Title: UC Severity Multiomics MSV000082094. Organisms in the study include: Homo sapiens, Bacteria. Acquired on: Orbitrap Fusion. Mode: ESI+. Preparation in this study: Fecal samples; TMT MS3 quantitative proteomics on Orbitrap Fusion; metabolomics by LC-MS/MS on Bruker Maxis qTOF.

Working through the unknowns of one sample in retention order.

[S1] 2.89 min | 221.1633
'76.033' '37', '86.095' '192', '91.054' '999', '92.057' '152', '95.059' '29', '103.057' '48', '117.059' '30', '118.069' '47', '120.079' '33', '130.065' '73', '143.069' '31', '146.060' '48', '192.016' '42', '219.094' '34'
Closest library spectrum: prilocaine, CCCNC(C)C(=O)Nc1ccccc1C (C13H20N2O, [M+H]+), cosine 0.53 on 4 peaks; too weak to name it. Tentative formulas, best first: C13H21N2O+ 0.44. Small ions: 91.054 C7H7+, 86.095 C5H12N+. Possible markers: 91.054 (benzyl or tropylium), 86.095 (leucine or isoleucine immonium).

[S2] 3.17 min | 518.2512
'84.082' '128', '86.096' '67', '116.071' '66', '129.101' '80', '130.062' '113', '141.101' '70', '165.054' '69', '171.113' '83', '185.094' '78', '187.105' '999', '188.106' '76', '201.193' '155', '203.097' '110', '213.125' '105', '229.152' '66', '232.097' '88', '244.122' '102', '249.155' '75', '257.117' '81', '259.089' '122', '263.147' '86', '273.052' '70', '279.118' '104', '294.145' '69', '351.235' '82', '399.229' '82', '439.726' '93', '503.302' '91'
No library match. No formula scored well. Small ions: 116.071 C5H10NO2+, 86.096 C5H12N+.

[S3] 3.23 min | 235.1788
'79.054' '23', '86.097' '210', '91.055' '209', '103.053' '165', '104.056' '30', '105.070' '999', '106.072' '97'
Likely formula C14H22N2O ([M+H]+, ion C14H23N2O+). (p = 0.88).
Ranked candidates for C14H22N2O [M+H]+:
  N-(5-aminopentyl)-3-phenylpropanamide, NCCCCCNC(=O)CCc1ccccc1 (in silico) 19%
  none of these 81%
Peaks:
  86.097 = C5H12N+ (loss of C9H11NO)
  91.055 = C7H7+ (loss of C7H16N2O)
  103.053 = C8H7+ (loss of C6H16N2O)
  105.070 = C8H9+ (loss of C6H14N2O)

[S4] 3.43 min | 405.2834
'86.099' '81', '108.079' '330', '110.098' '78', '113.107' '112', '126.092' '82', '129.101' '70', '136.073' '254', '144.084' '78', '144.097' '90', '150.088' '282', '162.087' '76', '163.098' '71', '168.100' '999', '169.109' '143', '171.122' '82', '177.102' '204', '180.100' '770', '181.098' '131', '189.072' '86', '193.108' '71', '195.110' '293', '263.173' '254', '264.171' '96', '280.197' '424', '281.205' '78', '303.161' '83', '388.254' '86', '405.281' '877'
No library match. No formula scored well. Small ions: 113.107 C6H13N2+.

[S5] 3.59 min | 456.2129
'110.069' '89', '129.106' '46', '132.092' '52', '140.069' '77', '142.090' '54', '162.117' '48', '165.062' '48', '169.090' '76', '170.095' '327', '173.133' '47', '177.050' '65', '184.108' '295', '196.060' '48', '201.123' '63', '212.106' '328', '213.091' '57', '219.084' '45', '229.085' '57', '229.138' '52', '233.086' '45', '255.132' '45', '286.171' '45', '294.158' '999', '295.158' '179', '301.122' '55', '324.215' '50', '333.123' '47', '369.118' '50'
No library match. Tentative formulas, best first: C21H34N3O6S+ 0.09.

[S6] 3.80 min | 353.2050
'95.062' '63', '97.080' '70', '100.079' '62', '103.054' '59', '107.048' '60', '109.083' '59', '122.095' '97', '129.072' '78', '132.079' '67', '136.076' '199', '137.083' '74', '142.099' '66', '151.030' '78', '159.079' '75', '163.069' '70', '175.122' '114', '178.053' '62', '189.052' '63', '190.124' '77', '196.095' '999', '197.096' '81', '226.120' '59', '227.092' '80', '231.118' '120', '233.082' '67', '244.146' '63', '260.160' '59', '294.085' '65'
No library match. No formula scored well. Small ions: 103.054 C8H7+, 95.062 C5H7N2+.

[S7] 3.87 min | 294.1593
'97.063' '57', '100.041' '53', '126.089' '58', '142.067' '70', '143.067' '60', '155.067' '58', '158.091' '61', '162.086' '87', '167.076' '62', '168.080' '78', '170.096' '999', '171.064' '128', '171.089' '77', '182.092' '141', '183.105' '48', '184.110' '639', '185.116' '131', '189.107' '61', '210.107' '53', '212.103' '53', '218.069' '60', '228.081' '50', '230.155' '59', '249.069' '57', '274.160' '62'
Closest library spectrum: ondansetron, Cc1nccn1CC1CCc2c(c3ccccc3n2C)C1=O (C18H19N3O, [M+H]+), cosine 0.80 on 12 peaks; too weak to name it. No formula scored well.

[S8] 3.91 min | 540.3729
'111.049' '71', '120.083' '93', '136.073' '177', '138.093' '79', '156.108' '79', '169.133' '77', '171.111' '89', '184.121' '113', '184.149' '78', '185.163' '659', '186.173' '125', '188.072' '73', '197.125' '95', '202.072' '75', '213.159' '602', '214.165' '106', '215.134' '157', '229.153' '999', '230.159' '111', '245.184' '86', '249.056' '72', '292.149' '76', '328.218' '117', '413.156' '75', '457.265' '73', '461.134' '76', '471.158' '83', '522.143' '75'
Tentative composition C27H50N5O6+. (p = 0.56).
Ranked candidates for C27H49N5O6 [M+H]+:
  CC(C)CC(NC(=O)C1CCCN1C(=O)C(NC(=O)C(CC(C)C)NC(=O)C(N)C(C)C)C(C)C)C(=O)O (in silico) 6%
  CCC(C)C(NC(=O)C(CC(C)C)NC(=O)C(N)C(C)C)C(=O)NC(C(=O)N1CCCC1C(=O)O)C(C)C 5%
  none of these 89%
Peaks:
  169.133 = C9H17N2O+
  171.111 = C8H15N2O2+
  185.163 = C10H21N2O+
  188.072 = C11H10NO2+
  197.125 = C5H17N4O4+
  213.159 = C11H21N2O2+
  214.165 = C9H20N5O+
  229.153 = C11H21N2O3+
  245.184 = C12H25N2O3+
  292.149 = C11H22N3O6+

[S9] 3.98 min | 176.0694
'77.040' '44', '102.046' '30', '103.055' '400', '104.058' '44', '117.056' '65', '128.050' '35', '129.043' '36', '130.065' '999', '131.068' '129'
Tentatively Indole-3-acetic acid, O=C(O)Cc1c[nH]c2ccccc12 (C10H9NO2, [M+H]+). Class: Indoles and derivatives. (p = 0.70).
Ranked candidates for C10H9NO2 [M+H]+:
  Indole-3-acetic acid, O=C(O)Cc1c[nH]c2ccccc12 70%
  none of these 30%
Peaks:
  103.055 = C8H7+ (loss of C2H3NO2)
  130.065 = C9H8N+ (loss of CH2O2)

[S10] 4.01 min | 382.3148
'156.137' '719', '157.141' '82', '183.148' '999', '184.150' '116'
Tentative composition C20H40N5O2+. This ion alone may not settle the call. (p = 0.87).
Peaks:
  156.137 = C9H18NO+
  183.148 = C10H19N2O+ (loss of C10H21N3O)

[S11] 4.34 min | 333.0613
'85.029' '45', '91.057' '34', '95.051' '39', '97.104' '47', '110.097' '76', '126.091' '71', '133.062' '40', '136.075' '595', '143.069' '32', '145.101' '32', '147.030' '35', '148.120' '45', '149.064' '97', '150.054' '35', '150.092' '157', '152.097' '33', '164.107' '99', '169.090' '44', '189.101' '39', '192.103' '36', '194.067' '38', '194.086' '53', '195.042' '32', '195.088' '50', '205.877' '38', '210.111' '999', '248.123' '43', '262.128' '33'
Likely Sulfadimethoxine, COc1cc(NS(=O)(=O)c2ccc(N)cc2)nc(OC)n1 (C12H14N4O4S, [M+Na]+). This ion alone may not settle the call. (p = 0.73).
Peaks:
  85.029 = C4H5O2+
  110.097 = C7H12N+
  126.091 = C7H12NO+
  136.075 = C8H10NO+ (loss of C4H4N3NaO3S)
  150.092 = C9H12NO+ (loss of C3H2N3NaO3S)
  164.107 = C10H14NO+ (loss of C2N3NaO3S)

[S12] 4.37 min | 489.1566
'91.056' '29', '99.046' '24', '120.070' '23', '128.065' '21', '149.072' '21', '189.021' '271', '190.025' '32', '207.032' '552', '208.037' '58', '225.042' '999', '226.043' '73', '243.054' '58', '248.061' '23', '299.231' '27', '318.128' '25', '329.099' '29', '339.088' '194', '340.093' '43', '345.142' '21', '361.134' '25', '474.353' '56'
Likely siloxane background ion. (p = 0.95)

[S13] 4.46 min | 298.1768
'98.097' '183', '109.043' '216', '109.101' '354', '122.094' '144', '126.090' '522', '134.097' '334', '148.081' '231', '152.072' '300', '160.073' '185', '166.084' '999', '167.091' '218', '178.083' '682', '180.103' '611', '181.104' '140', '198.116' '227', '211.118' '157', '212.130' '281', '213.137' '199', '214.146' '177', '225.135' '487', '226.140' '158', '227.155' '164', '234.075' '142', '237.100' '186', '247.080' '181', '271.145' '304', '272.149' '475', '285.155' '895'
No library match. No formula scored well. Small ions: 109.101 C8H13+, 98.097 C6H12N+.

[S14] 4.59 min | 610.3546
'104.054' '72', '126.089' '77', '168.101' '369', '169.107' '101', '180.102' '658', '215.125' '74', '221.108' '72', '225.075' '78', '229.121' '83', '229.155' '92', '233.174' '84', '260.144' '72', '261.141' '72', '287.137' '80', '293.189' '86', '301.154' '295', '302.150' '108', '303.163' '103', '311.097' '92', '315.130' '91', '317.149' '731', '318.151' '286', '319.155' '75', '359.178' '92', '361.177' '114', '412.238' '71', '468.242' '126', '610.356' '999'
Tentative composition C33H48N5O6+. This ion alone may not settle the call. (p = 0.61).
Peaks:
  168.101 = C9H14NO2+
  180.102 = C10H14NO2+
  221.108 = C15H13N2+
  229.121 = C15H17O2+
  229.155 = C11H21N2O3+
  260.144 = C19H18N+
  261.141 = C11H21N2O5+
  293.189 = C21H25O+
  303.163 = C12H23N4O5+
  311.097 = C12H15N4O6+
  610.356 = C33H48N5O6+ precursor

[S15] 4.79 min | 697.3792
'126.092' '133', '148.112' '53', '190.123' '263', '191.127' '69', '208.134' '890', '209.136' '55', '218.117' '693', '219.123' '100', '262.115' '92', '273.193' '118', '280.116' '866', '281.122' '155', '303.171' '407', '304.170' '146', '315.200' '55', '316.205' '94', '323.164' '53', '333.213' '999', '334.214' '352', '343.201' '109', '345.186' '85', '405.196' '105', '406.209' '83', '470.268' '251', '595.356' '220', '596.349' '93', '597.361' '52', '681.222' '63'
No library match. No formula scored well. Small ions: 148.112 C10H14N+.

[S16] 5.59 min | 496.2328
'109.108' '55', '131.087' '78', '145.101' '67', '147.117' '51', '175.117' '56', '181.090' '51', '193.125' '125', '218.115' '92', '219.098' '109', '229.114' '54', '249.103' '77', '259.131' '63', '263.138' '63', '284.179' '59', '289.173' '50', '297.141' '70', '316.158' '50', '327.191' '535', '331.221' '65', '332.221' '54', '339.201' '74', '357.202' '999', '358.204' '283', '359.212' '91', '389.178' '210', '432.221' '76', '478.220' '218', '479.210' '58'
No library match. No formula scored well. Precursor loses H2O to 478.220. Small ions: 145.101 C11H13+.

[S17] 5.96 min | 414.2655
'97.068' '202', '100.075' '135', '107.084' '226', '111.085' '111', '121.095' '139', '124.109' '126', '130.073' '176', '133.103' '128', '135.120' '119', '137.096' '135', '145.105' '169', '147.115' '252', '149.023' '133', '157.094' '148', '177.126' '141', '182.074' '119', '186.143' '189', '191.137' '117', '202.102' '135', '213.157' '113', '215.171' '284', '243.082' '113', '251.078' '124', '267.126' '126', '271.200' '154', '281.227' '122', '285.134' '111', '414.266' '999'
Tentative composition C22H40NO4S+. (p = 0.66).
Peaks:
  100.075 = C5H10NO+
  107.084 = C8H11+
  133.103 = C7H17S+
  137.096 = C9H13O+
  145.105 = C8H17S+
  147.115 = C11H15+
  149.023 = C8H5O3+
  177.126 = C12H17O+
  414.266 = C22H40NO4S+ precursor

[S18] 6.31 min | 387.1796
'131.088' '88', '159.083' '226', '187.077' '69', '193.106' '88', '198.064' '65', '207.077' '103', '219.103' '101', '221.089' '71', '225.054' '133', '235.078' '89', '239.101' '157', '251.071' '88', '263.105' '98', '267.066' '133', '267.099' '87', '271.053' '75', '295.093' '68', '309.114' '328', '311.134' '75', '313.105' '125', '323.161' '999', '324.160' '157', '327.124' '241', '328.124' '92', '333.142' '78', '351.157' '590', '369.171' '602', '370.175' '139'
Likely formula C22H26O6 ([M+H]+, ion C22H27O6+). (p = 0.86).
Peaks:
  193.106 = C8H17O5+ (loss of C14H10O)
  225.054 = C14H9O3+ (loss of C8H18O3)
  267.099 = C17H15O3+ (loss of C5H12O3)
  309.114 = C19H17O4+ (loss of C3H10O2)
  313.105 = C18H17O5+ (loss of C4H10O)
  323.161 = C21H23O3+ (loss of CH2O2 + H2O)
  327.124 = C19H19O5+ (loss of C3H8O)
  351.157 = C22H23O4+ (loss of 2 H2O)
  369.171 = C22H25O5+ (loss of H2O)

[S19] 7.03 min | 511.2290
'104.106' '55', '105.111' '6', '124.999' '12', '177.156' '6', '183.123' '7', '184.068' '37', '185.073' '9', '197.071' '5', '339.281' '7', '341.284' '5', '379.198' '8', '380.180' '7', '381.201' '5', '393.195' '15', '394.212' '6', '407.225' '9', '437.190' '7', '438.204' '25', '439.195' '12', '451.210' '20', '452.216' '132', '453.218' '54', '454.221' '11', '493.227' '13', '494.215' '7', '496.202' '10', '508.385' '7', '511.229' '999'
Tentative composition C27H36NaO8+. (p = 0.52)
